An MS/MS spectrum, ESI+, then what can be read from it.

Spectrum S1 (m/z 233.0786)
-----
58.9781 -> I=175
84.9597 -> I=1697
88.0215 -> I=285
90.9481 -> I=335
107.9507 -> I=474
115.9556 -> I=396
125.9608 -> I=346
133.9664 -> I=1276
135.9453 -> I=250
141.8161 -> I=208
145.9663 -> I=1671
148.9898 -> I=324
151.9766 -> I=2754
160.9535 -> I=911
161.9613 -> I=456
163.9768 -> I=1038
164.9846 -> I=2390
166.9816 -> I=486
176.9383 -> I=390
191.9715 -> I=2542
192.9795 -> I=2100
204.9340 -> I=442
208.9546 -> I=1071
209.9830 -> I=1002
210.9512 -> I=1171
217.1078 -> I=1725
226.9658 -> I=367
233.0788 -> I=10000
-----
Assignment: Composition C11H14NaO4+; not identified further. Another ion of the same compound would help confirm this. Some main peaks are unassigned, so the spectrum may be mixed. Elutes at 8.3 min.

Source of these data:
Sample origin: Homo sapiens
Mass spectrometer: Q Exactive
This injection: extract: ethanol-water (9:1); time: day 3; method: C18 reverse phase, positive ESI, Q Exactive; material: feces
